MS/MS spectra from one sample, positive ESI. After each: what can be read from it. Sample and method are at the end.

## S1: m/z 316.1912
130.065 6 C9H8N+
146.061 4
173.084 7
174.054 6 C10H8NO2+
176.072 9 C10H10NO2+
182.060 4
183.068 8
184.076 15 C12H10NO+
186.091 4
196.076 19
197.082 6
198.091 5 C13H12NO+
200.071 7 C12H10NO2+
202.087 6 C12H12NO2+
210.091 23
214.087 4 C13H12NO2+
224.109 4
298.180 100 C19H24NO2+ (loss of H2O)
299.184 19
300.194 6
314.175 8
316.191 33 C19H26NO3+ (precursor)
C19H26NO3+; most likely C19H25NO3 as [M+H]+. No structure assigned. (p = 0.90). RT 595 s.

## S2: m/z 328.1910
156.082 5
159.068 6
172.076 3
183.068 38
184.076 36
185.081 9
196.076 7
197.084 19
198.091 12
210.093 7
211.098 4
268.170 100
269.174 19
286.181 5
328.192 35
Neutral losses: C2H4O2 to 268.170. Tentative formulas, best first: C20H26NO3+, score 0.87. Top candidate: [M+H]+ of C20H25NO3. Assuming C20H26NO3+: fragments: 286.181 C18H24NO2+, 268.170 C18H22NO+, 198.091 C13H12NO+, 196.076 C13H10NO+, 184.076 C12H10NO+, 156.082 C11H10N+. RT 596 s.

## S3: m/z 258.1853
83.085 2 C6H11+
130.067 2
132.104 2
144.081 7 C10H10N+
145.086 2
167.144 15 C11H19O+ (loss of C6H5N)
168.147 2
172.076 2 C11H10NO+ from *Cc1[nH]c2ccccc2c(=O)c1C
173.084 39 C11H11NO+•
174.089 8
184.076 3
186.092 9 C12H12NO+ from *CCc1[nH]c2ccccc2c(=O)c1C
187.099 3
256.171 18
258.186 100 C17H24NO+ (precursor)
[M+H]+ of C17H23NO, probably HMHQ, CCCCCCCc1[nH]c2ccccc2c(=O)c1C. Class: Quinolines and derivatives. (p = 0.80). RT 597 s.
Ranked candidates for C17H23NO [M+H]+: 80% HMHQ, CCCCCCCc1[nH]c2ccccc2c(=O)c1C; 20% other

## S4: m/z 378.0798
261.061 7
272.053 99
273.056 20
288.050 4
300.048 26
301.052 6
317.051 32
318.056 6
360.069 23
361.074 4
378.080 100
Neutral losses: H2O to 360.069. RT 598 s.

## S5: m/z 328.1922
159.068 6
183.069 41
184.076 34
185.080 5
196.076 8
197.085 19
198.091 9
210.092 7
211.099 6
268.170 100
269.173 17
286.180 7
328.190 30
Neutral losses: C2H4O2 to 268.170. Tentative formulas, best first: C20H26NO3+, score 0.79. Top candidate: [M+H]+ of C20H25NO3. Assuming C20H26NO3+: assigned ions: 286.180 C18H24NO2+, 268.170 C18H22NO+, 210.092 C14H12NO+, 196.076 C13H10NO+, 184.076 C12H10NO+. RT 598 s.

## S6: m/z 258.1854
86.096 3 C5H12N+
130.066 2 C9H8N+
144.081 7 C10H10N+
145.086 2
167.143 10 C11H19O+ (loss of C6H5N)
173.084 47 C11H11NO+•
174.088 7
184.077 6
186.092 8 C12H12NO+ from *CCc1[nH]c2ccccc2c(=O)c1C
187.097 3
198.094 3
256.171 22
258.186 100 C17H24NO+ (precursor)
[M+H]+ of C17H23NO, probably HMHQ, CCCCCCCc1[nH]c2ccccc2c(=O)c1C. Class: Quinolines and derivatives. (p = 0.80). RT 599 s.
Ranked candidates for C17H23NO [M+H]+: 80% HMHQ, CCCCCCCc1[nH]c2ccccc2c(=O)c1C; 20% other

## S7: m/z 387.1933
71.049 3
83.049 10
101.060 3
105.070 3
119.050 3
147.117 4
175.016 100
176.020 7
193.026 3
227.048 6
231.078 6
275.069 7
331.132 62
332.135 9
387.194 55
Tentative composition C21H27N2O5+. RT 599 s.

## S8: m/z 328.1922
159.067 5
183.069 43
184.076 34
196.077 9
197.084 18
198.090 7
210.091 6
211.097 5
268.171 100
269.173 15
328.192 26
Neutral losses: C2H4O2 to 268.171. Tentative formulas, best first: C20H26NO3+, score 0.78. Top candidate: [M+H]+ of C20H25NO3. Assuming C20H26NO3+: peaks explained: 268.171 C18H22NO+, 210.091 C14H12NO+, 196.077 C13H10NO+, 184.076 C12H10NO+. RT 599 s.

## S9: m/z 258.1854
144.081 5 C10H10N+
145.087 2
167.144 10 C11H19O+ (loss of C6H5N)
173.085 43 C11H11NO+•
174.088 8
184.076 5
186.092 6 C12H12NO+ from *CCc1[nH]c2ccccc2c(=O)c1C
187.097 3
198.091 2
256.170 21
258.186 100 C17H24NO+ (precursor)
[M+H]+ of C17H23NO, probably HMHQ, CCCCCCCc1[nH]c2ccccc2c(=O)c1C. Class: Quinolines and derivatives. (p = 0.80). RT 600 s.
Ranked candidates for C17H23NO [M+H]+: 80% HMHQ, CCCCCCCc1[nH]c2ccccc2c(=O)c1C; 20% other

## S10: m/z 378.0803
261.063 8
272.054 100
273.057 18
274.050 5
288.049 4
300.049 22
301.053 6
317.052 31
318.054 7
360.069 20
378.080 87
Neutral losses: H2O to 360.069. Tentative formulas, best first: C21H16NO4S+, score 0.51. Top candidate: [M+H]+ of C21H15NO4S. Assuming C21H16NO4S+: fragment formulas: 360.069 C21H14NO3S+, 300.049 C19H10NOS+, 272.054 C18H10NS+. RT 601 s.

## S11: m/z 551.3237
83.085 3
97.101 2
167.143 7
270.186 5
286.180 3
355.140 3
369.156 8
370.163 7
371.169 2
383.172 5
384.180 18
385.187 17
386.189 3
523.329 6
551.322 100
Neutral losses: CO to 523.329. Fragments with one fitting formula: 97.101 C7H13+, 83.085 C6H11+. RT 617 s.

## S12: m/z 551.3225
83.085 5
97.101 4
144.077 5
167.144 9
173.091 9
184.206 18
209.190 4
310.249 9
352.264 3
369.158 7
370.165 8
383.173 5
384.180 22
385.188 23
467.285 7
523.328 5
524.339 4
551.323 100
Neutral losses: CO to 523.328. Fragments with one fitting formula: 167.144 C11H19O+, 97.101 C7H13+, 83.085 C6H11+. RT 620 s.

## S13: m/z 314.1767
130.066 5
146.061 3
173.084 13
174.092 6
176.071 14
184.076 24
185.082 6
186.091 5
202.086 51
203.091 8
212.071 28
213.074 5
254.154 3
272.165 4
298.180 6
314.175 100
Tentative formulas, best first: C19H24NO3+, score 0.65. Assuming C19H24NO3+: main product ions: 272.165 C17H22NO2+, 254.154 C17H20NO+, 212.071 C13H10NO2+, 202.086 C12H12NO2+, 186.091 C12H12NO+, 184.076 C12H10NO+, 176.071 C10H10NO2+, 174.092 C11H12NO+, 146.061 C9H8NO+, 130.066 C9H8N+. RT 625 s.

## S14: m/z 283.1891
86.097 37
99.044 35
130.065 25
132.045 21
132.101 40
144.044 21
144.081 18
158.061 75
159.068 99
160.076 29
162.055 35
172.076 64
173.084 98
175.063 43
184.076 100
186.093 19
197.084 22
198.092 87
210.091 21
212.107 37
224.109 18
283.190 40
Fragments with one fitting formula: 144.081 C10H10N+, 130.065 C9H8N+, 86.097 C5H12N+. RT 627 s.

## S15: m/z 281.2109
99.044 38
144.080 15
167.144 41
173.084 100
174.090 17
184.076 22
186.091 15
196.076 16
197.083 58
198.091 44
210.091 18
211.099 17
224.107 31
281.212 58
The ion is C17H29O3+. A better scan would help confirm this. Much of the strong signal is not assigned to this ion. RT 629 s.

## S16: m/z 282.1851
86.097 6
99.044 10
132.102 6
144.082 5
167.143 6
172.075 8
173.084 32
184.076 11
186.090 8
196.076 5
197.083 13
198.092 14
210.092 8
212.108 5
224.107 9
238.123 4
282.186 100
Tentative formulas, best first: C19H24NO+, score 0.90. Top candidate: [M+H]+ of C19H23NO. Assuming C19H24NO+: fragment formulas: 238.123 C16H16NO+, 224.107 C15H14NO+, 212.108 C14H14NO+, 210.092 C14H12NO+, 198.092 C13H12NO+, 196.076 C13H10NO+, 184.076 C12H10NO+, 172.075 C11H10NO+, 167.143 C11H19O+, 144.082 C10H10N+, 86.097 C5H12N+. RT 630 s.

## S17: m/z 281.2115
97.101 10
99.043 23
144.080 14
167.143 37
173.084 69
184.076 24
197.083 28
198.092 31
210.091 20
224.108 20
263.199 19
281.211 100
Fragments with one fitting formula: 97.101 C7H13+. RT 631 s.

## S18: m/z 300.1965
130.065 3 C9H8N+
188.071 3 C11H10NO2+
189.079 47 C11H11NO2+•
190.083 8
200.071 6 C12H10NO2+
202.087 7 C12H12NO2+ (loss of C7H14)
203.091 4
214.086 5 C13H12NO2+ (loss of C6H14)
281.212 10
298.181 11
300.196 100 C19H26NO2+ (precursor)
Tentative composition C19H26NO2+. (p = 0.60). RT 635 s.
Ranked candidates for C19H25NO2 [M+H]+: 45% 1-hydroxy-3-methyl-2-[(E)-non-2-enyl]quinolin-4-one, CCCCCCC=CCc1c(C)c(=O)c2ccccc2n1O; 55% other

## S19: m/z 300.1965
134.060 4 C8H8NO+
173.083 4
188.073 6
189.079 47 C11H11NO2+•
190.084 9
198.092 4 C13H12NO+
200.071 4 C12H10NO2+
202.087 6 C12H12NO2+ (loss of C7H14)
214.087 4 C13H12NO2+ (loss of C6H14)
281.211 8
298.180 7
300.196 100 C19H26NO2+ (precursor)
Tentative composition C19H26NO2+. (p = 0.60). RT 636 s.
Ranked candidates for C19H25NO2 [M+H]+: 45% 1-hydroxy-3-methyl-2-[(E)-non-2-enyl]quinolin-4-one, CCCCCCC=CCc1c(C)c(=O)c2ccccc2n1O; 55% other

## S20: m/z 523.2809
120.044 100 C7H6NO+
121.048 8
125.096 24 C8H13O+
126.101 2
262.144 32 C15H20NO3+
263.148 5
Tentative composition C30H39N2O6+. Class: Benzene and substituted derivatives. (p = 0.80). RT 641 s.

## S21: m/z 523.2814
120.044 100 C7H6NO+
121.048 7
125.096 23 C8H13O+
126.100 2
262.144 31 C15H20NO3+
263.149 5
Tentative composition C30H39N2O6+. Class: Benzene and substituted derivatives. (p = 0.80). RT 642 s.

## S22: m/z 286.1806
130.066 3 C9H8N+
132.044 3 C8H6NO+
146.060 11 C9H8NO+
147.067 3
158.060 6 C10H8NO+
159.068 13 C10H9NO+•
162.055 6 C9H8NO2+
172.076 5 C11H10NO+
173.084 9 C11H11NO+•
174.055 10 C10H8NO2+
175.063 42 C10H9NO2+•
176.069 7
184.076 8 C12H10NO+
186.056 7 C11H8NO2+
186.092 3 C12H12NO+
188.071 6 C11H10NO2+ (loss of C7H14)
198.091 6 C13H12NO+ (loss of C5H12O)
202.086 3 C12H12NO2+ (loss of C6H12)
258.069 3
284.126 9
284.201 5
286.181 100 C18H24NO2+ (precursor)
Tentatively 1-hydroxy-2-(non-1-en-1-yl)quinolin-4-one, CCCCCCCC=Cc1cc(=O)c2ccccc2n1O (C18H23NO2, [M+H]+). Class: Quinolines and derivatives. (p = 0.59). RT 643 s.
Ranked candidates for C18H23NO2 [M+H]+: 59% 1-hydroxy-2-(non-1-en-1-yl)quinolin-4-one, CCCCCCCC=Cc1cc(=O)c2ccccc2n1O; 13% CCCCCC=CCc1c(C)c(O)c2ccccc2[n+]1[O-]; 28% other

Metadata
Source: Burkholderia thailandensis
MS platform: impact II
Sample: material: bacterial culture extract
Keywords: microbeMAAST, Burkholderia, Virbrio
MassIVE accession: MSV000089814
